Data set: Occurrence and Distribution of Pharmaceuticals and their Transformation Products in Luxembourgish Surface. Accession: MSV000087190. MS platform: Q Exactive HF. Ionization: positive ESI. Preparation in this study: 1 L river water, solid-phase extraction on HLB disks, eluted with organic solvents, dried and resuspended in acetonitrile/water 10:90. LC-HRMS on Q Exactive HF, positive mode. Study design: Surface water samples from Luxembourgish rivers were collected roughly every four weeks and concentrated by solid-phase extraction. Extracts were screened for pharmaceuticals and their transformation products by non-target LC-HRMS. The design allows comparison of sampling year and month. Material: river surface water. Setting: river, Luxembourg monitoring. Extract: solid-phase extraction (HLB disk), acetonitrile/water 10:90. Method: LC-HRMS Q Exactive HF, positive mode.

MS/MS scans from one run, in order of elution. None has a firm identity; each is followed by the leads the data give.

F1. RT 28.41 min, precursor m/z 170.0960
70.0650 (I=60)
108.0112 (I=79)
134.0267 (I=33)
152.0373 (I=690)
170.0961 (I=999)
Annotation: Reads as calcium adduct ion (CaC6H16N3+).

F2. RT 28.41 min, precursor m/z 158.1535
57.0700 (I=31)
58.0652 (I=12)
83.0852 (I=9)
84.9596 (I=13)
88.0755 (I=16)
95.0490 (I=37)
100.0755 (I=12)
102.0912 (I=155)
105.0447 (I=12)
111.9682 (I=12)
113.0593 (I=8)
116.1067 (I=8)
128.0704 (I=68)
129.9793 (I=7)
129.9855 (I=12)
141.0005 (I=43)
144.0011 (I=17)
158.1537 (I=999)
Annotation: Mass differences fit C4H8 to 102.0912. Ion formula probably C9H20NO+. The call may need more than this one scan.

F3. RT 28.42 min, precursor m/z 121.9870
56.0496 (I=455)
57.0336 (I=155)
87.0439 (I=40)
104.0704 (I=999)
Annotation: No confident formula. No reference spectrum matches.

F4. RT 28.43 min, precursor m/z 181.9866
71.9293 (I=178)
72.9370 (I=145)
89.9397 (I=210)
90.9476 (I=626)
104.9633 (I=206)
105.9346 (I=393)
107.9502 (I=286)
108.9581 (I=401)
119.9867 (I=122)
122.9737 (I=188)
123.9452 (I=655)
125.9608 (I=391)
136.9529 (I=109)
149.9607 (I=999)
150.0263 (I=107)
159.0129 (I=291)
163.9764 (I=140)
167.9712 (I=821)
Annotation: Reads as inorganic or metal-containing ion.

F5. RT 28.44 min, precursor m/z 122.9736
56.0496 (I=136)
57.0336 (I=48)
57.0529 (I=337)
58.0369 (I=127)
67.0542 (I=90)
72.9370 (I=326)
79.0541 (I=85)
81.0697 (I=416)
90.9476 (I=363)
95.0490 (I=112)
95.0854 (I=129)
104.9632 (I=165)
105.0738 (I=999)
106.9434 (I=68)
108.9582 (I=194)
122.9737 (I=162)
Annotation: Mass differences fit H2O to 104.9632, CH4O to 90.9476. No confident formula. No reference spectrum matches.

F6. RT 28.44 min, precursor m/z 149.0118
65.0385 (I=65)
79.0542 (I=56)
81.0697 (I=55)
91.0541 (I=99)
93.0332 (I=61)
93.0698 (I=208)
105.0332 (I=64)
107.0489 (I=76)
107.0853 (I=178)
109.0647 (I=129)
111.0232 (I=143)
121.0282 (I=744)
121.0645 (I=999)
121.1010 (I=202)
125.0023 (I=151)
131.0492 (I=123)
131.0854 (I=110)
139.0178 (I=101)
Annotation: No confident formula. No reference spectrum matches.

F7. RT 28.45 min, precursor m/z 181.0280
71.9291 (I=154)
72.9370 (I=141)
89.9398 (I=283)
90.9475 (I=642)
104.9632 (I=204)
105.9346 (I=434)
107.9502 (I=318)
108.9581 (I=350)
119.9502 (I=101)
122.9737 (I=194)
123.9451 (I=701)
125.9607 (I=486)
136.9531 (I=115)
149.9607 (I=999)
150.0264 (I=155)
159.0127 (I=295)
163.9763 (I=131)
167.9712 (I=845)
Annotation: Reads as inorganic or metal-containing ion.

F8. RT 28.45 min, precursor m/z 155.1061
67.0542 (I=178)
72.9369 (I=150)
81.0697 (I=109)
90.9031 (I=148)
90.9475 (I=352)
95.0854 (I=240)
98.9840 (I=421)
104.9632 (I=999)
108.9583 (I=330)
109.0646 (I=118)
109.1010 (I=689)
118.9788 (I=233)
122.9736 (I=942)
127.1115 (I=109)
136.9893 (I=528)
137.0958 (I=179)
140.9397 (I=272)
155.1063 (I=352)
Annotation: Mass differences fit H2O to 137.0958, CH2O2 to 109.1010, C2H6O to 109.0646, C2H4O2 to 95.0854. C9H15O2+; most likely C9H14O2 as [M+H]+. No structure assigned. Some main peaks are unassigned, so the spectrum may be mixed.
